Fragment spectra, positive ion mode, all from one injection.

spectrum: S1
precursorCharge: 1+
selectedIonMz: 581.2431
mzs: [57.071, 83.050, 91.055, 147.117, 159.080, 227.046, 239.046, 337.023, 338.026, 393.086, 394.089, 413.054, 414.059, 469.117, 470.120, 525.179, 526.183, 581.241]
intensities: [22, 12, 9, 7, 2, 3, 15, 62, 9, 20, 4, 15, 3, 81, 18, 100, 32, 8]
Fragments with one fitting formula: 147.117 C11H15+, 91.055 C7H7+, 83.050 C5H7O+. No confident formula. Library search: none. Retention time: 613 s. CE 30.

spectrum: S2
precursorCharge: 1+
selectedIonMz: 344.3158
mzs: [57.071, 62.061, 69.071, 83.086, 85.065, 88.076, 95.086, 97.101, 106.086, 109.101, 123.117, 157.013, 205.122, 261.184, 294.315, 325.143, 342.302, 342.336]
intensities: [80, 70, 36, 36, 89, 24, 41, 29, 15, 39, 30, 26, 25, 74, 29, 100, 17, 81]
Best ion formula, uncertain: C20H42NO3+. Retention time: 598 s. CE 30.
Peak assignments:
  m/z 57.071 C4H9+
  m/z 62.061 C2H8NO+
  m/z 69.071 C5H9+
  m/z 83.086 C6H11+
  m/z 85.065 C5H9O+
  m/z 88.076 C4H10NO+
  m/z 95.086 C7H11+
  m/z 97.101 C7H13+
  m/z 106.086 C4H12NO2+
  m/z 109.101 C8H13+

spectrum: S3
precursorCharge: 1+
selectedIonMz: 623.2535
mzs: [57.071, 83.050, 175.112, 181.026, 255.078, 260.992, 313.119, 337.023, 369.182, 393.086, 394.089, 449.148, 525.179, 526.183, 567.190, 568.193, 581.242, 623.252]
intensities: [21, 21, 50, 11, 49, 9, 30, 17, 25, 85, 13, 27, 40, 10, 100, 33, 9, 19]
Fragments with one fitting formula: 83.050 C5H7O+. No confident formula. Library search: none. Retention time: 615 s. CE 30.

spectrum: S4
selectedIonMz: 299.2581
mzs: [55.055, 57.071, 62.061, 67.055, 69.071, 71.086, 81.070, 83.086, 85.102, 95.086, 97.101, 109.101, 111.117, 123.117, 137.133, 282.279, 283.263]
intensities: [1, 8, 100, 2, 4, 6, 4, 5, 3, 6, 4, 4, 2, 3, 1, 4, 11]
Best ion formula, uncertain: C18H35O3+. This ion alone may not settle the call. Much of the strong signal is not assigned to this ion. The spectrum may be mixed. Retention time: 609 s. CE 30.

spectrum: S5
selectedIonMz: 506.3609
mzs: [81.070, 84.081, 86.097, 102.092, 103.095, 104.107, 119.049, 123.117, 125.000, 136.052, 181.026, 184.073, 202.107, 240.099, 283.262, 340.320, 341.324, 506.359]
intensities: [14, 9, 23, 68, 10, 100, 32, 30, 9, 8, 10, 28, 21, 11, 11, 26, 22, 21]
Likely the lipid LPC O-18:2 (C26H52NO6P, [M+H]+). Retention time: 614 s. CE 30.
Peak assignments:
  m/z 81.070 C6H9+
  m/z 84.081 C5H10N+
  m/z 86.097 C5H12N+
  m/z 102.092 C5H12NO+
  m/z 104.107 C5H14NO+
  m/z 119.049 C8H7O+
  m/z 125.000 C2H6O4P+
  m/z 181.026 C5H10O5P+
  m/z 184.073 C5H15NO4P+
  m/z 240.099 C8H19NO5P+
  m/z 340.320 C21H42NO2+
  m/z 506.359 C26H53NO6P+ (precursor)

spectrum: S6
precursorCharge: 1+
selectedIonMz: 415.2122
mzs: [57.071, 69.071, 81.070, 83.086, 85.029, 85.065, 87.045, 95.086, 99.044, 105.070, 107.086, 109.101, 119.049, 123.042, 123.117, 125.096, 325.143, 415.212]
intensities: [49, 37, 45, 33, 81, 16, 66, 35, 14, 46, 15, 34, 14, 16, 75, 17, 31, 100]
Fragments with one fitting formula: 109.101 C8H13+, 107.086 C8H11+, 105.070 C8H9+, 99.044 C5H7O2+, 95.086 C7H11+, 87.045 C4H7O2+, 85.065 C5H9O+, 85.029 C4H5O2+, 83.086 C6H11+, 81.070 C6H9+, 69.071 C5H9+. No confident formula. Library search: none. Retention time: 602 s. CE 30.

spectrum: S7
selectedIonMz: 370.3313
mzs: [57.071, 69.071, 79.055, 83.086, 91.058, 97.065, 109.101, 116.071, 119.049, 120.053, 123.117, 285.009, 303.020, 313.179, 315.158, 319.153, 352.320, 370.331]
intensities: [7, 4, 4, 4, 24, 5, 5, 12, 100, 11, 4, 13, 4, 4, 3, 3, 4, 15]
Tentatively 3-hydroxy-2-[[(Z)-octadec-9-enyl]amino]butanoic acid, CCCCCCCCC=CCCCCCCCCNC(C(=O)O)C(C)O or a related isomer (C22H43NO3, [M+H]+). The spectrum may be mixed. Retention time: 616 s. CE 30.
Peak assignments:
  m/z 57.071 C4H9+
  m/z 83.086 C6H11+
  m/z 97.065 C6H9O+
  m/z 109.101 C8H13+
  m/z 116.071 C5H10NO2+
  m/z 119.049 C8H7O+
  m/z 370.331 C22H44NO3+ (precursor)
Chance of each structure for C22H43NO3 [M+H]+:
  3-hydroxy-2-[[(Z)-octadec-9-enyl]amino]butanoic acid, CCCCCCCCC=CCCCCCCCCNC(C(=O)O)C(C)O: 0.58
  other: 0.42

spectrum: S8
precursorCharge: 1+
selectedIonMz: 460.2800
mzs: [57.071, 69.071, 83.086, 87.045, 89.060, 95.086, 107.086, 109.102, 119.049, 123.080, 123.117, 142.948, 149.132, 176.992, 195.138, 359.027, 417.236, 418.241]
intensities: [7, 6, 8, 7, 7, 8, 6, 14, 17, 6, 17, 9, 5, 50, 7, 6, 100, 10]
Best ion formula, uncertain: C21H44NNaO6P+. Retention time: 593 s. CE 30.

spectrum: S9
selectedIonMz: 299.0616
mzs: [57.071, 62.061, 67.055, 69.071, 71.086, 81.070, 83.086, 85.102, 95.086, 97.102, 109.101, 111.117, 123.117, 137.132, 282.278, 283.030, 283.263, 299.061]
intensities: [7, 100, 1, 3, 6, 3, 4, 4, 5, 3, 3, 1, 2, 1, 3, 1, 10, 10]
Fragments with one fitting formula: 95.086 C7H11+, 71.086 C5H11+. No confident formula. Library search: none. The spectrum may be mixed. Retention time: 614 s. CE 30.

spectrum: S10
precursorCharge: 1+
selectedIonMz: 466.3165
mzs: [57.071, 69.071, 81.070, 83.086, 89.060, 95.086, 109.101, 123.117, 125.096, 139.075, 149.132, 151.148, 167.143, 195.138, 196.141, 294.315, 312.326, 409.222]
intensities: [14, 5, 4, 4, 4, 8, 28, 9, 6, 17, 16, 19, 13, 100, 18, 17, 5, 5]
Best ion formula, uncertain: C26H44NO6+. Retention time: 600 s. CE 30.
Peak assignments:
  m/z 57.071 C4H9+
  m/z 69.071 C5H9+
  m/z 81.070 C6H9+
  m/z 83.086 C6H11+
  m/z 95.086 C7H11+
  m/z 109.101 C8H13+
  m/z 125.096 C8H13O+
  m/z 139.075 C8H11O2+
  m/z 149.132 C11H17+
  m/z 151.148 C11H19+
  m/z 167.143 C11H19O+
  m/z 195.138 C12H19O2+
  m/z 294.315 C20H40N+

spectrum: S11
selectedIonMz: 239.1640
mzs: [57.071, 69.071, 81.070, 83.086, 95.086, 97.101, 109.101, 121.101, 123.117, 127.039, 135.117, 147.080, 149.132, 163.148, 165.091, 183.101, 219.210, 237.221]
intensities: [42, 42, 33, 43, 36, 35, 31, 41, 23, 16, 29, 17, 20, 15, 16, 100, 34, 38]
C14H23O3+; most likely C14H22O3 as [M+H]+. No structure assigned. Retention time: 598 s. CE 30.
Peak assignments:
  m/z 57.071 C4H9+
  m/z 69.071 C5H9+
  m/z 81.070 C6H9+
  m/z 83.086 C6H11+
  m/z 95.086 C7H11+
  m/z 97.101 C7H13+
  m/z 109.101 C8H13+
  m/z 121.101 C9H13+
  m/z 127.039 C6H7O3+
  m/z 135.117 C10H15+
  m/z 149.132 C11H17+ loss of C3H6O3
  m/z 163.148 C12H19+ loss of C2H4O3
  m/z 165.091 C10H13O2+ loss of C4H10O
  m/z 183.101 C10H15O3+ loss of C4H8

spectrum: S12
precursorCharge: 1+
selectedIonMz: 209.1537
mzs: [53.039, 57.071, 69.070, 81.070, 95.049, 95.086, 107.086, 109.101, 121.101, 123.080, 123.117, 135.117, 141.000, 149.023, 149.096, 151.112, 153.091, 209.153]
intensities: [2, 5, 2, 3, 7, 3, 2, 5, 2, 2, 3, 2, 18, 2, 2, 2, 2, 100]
C13H21O2+; most likely C13H20O2 as [M+H]+. No structure assigned. Retention time: 600 s. CE 30.
Peak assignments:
  m/z 53.039 C4H5+
  m/z 57.071 C4H9+
  m/z 69.070 C5H9+
  m/z 81.070 C6H9+
  m/z 95.049 C6H7O+
  m/z 95.086 C7H11+
  m/z 107.086 C8H11+
  m/z 109.101 C8H13+
  m/z 121.101 C9H13+ loss of C4H8O2
  m/z 123.080 C8H11O+ loss of C5H10O
  m/z 135.117 C10H15+ loss of C3H6O2
  m/z 149.096 C10H13O+ loss of C3H8O
  m/z 151.112 C10H15O+ loss of C3H6O
  m/z 153.091 C9H13O2+ loss of C4H8
  m/z 209.153 C13H21O2+ (precursor)

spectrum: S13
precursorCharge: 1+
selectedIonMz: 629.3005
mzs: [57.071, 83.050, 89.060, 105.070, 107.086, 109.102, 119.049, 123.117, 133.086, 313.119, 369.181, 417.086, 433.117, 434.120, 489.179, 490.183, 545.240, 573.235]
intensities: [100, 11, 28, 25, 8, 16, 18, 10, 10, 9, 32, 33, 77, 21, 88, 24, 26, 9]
Fragments with one fitting formula: 133.086 C6H13O3+, 109.102 C8H13+, 107.086 C8H11+, 105.070 C8H9+, 89.060 C4H9O2+, 83.050 C5H7O+. Possible markers: 89.060 (polyethylene glycol unit). No confident formula. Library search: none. Retention time: 604 s. CE 30.

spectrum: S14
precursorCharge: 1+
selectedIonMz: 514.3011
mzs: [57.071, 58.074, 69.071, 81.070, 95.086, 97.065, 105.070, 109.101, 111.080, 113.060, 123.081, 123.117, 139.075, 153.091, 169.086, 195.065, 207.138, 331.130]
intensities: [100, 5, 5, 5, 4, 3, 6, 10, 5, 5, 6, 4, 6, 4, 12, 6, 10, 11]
Fragments with one fitting formula: 123.081 C8H11O+, 111.080 C7H11O+, 109.101 C8H13+, 105.070 C8H9+, 81.070 C6H9+, 69.071 C5H9+. No confident formula. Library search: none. Retention time: 614 s. CE 30.

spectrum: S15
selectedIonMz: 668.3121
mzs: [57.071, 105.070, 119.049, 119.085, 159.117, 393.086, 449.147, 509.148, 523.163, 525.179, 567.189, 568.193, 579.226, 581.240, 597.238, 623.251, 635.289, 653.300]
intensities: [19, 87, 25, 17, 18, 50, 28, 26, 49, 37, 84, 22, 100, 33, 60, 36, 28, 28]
Fragments with one fitting formula: 159.117 C12H15+, 119.085 C9H11+, 105.070 C8H9+. No confident formula. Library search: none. Retention time: 609 s. CE 30.

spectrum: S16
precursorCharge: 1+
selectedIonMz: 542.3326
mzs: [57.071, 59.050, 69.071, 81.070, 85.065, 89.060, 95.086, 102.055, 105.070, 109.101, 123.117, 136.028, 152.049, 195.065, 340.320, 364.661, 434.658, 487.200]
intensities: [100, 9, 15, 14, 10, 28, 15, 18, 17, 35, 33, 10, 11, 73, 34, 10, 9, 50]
Fragments with one fitting formula: 109.101 C8H13+, 105.070 C8H9+, 102.055 C4H8NO2+, 95.086 C7H11+, 89.060 C4H9O2+, 85.065 C5H9O+, 81.070 C6H9+, 69.071 C5H9+. Possible markers: 89.060 (polyethylene glycol unit). No confident formula. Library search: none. Retention time: 611 s. CE 30.

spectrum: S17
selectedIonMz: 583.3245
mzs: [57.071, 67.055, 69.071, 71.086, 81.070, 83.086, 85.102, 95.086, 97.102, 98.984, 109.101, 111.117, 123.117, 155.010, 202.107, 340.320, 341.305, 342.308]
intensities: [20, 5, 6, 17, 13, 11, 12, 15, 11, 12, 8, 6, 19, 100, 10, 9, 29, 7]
A weak lead: LPI 18:0, C27H53O12P, [M+H-H2O]+. Retention time: 600 s. CE 30.
Peak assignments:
  m/z 57.071 C4H9+
  m/z 67.055 C5H7+
  m/z 69.071 C5H9+
  m/z 71.086 C5H11+
  m/z 81.070 C6H9+
  m/z 83.086 C6H11+
  m/z 85.102 C6H13+
  m/z 95.086 C7H11+
  m/z 97.102 C7H13+
  m/z 98.984 H4O4P+
  m/z 109.101 C8H13+
  m/z 111.117 C8H15+
  m/z 155.010 C3H8O5P+
  m/z 341.305 C21H41O3+

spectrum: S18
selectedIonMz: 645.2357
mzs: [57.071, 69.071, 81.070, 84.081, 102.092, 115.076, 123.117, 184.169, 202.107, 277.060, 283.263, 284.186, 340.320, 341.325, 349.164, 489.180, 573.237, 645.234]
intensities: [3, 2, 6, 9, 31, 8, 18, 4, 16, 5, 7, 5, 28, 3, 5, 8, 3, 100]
Fragments with one fitting formula: 115.076 C6H11O2+, 102.092 C5H12NO+, 84.081 C5H10N+, 81.070 C6H9+, 69.071 C5H9+. Possible markers: 84.081 (lysine or pipecolate immonium). Ranked ion formulas (unconfirmed): C21H43N4NaO15P+ (score 0.21, explains 93%). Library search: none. The spectrum may be mixed. Retention time: 612 s. CE 30.

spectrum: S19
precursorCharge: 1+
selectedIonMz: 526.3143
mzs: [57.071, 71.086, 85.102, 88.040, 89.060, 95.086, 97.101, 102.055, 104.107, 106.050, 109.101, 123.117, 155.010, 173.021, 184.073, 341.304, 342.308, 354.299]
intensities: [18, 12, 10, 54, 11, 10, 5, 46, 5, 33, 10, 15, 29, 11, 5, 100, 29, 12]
The ion is C24H49NO9P+. Class: Glycerophospholipids. Retention time: 604 s. CE 30.
Peak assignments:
  m/z 57.071 C4H9+
  m/z 71.086 C5H11+
  m/z 85.102 C6H13+
  m/z 88.040 C3H6NO2+
  m/z 89.060 C4H9O2+
  m/z 95.086 C7H11+
  m/z 97.101 C7H13+
  m/z 102.055 C4H8NO2+
  m/z 104.107 C5H14NO+
  m/z 106.050 C3H8NO3+
  m/z 109.101 C8H13+
  m/z 155.010 C3H8O5P+
  m/z 173.021 C3H10O6P+
  m/z 184.073 C5H15NO4P+

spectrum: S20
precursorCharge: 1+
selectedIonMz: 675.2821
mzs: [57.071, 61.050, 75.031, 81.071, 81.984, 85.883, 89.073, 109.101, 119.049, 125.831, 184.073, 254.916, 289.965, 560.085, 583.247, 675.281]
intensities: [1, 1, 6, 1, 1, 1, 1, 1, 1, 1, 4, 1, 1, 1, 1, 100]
Fragments with one fitting formula: 109.101 C8H13+, 81.071 C6H9+. No confident formula. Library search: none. Retention time: 600 s. CE 30.

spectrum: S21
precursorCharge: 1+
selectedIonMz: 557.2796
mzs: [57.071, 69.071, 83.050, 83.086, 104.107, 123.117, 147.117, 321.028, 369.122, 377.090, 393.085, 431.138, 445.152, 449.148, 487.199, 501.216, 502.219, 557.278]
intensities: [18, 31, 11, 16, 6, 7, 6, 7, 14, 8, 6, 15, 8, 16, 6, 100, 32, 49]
Fragments with one fitting formula: 147.117 C11H15+, 104.107 C5H14NO+, 83.086 C6H11+, 83.050 C5H7O+, 69.071 C5H9+. No confident formula. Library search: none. Retention time: 592 s. CE 30.

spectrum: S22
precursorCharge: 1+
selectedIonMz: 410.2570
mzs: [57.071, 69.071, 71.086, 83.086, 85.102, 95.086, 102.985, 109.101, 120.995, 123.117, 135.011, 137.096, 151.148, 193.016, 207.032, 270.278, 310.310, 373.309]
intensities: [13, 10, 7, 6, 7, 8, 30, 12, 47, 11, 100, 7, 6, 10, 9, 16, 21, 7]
Ranked ion formulas (unconfirmed): C19H40NO6S+ (score 0.72, explains 80%). Assuming C19H40NO6S+: fragments: 151.148 C11H19+, 137.096 C9H13O+, 135.011 C4H7O3S+, 120.995 C3H5O3S+, 109.101 C8H13+, 102.985 C3H3O2S+, 95.086 C7H11+, 85.102 C6H13+, 83.086 C6H11+, 71.086 C5H11+, 69.071 C5H9+, 57.071 C4H9+. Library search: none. Retention time: 596 s. CE 30.

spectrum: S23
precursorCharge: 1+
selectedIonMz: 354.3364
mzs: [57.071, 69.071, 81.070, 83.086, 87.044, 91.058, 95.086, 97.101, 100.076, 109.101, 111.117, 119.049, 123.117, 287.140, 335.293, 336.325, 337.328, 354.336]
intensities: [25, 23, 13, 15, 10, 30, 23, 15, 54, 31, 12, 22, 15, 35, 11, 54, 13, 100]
Best ion formula, uncertain: C22H44NO2+. Retention time: 598 s. CE 30.
Peak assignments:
  m/z 57.071 C4H9+
  m/z 69.071 C5H9+
  m/z 81.070 C6H9+
  m/z 83.086 C6H11+
  m/z 87.044 C4H7O2+
  m/z 95.086 C7H11+
  m/z 97.101 C7H13+
  m/z 100.076 C5H10NO+
  m/z 109.101 C8H13+
  m/z 111.117 C8H15+
  m/z 354.336 C22H44NO2+ (precursor)

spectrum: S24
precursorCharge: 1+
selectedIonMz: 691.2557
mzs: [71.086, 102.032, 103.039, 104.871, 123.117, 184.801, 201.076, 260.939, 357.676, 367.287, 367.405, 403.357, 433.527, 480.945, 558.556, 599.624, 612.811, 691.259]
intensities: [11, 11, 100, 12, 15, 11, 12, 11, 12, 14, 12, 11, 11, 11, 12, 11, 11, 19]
Fragments with one fitting formula: 103.039 C4H7O3+, 71.086 C5H11+. No confident formula. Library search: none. Retention time: 595 s. CE 30.

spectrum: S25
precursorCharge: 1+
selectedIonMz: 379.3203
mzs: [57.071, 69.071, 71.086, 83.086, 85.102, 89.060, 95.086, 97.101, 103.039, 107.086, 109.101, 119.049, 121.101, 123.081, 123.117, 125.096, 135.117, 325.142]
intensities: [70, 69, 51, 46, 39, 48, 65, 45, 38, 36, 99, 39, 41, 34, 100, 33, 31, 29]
Best ion formula, uncertain: C24H43O3+. Retention time: 604 s. CE 30.
Peak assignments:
  m/z 57.071 C4H9+
  m/z 69.071 C5H9+
  m/z 71.086 C5H11+
  m/z 83.086 C6H11+
  m/z 85.102 C6H13+
  m/z 95.086 C7H11+
  m/z 97.101 C7H13+
  m/z 103.039 C4H7O3+
  m/z 107.086 C8H11+
  m/z 109.101 C8H13+
  m/z 119.049 C8H7O+
  m/z 121.101 C9H13+
  m/z 123.081 C8H11O+
  m/z 125.096 C8H13O+
  m/z 135.117 C10H15+

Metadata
Sample origin: Cricetulus griseus
MS platform: Thermo Q Exactive Orbitrap
Sample metadata: extract: acidified chloroform/methanol (1:2); material: Golgi membrane from CHO cells; Golgi membrane sample; chromatography: Reversed phase; ACQUITY BEH C8 column (2.1 × 100 mm, 1.7 µm)
Title: Analysis of short chain phosphatidylcholine (PC) on the Golgi membrane
Accession: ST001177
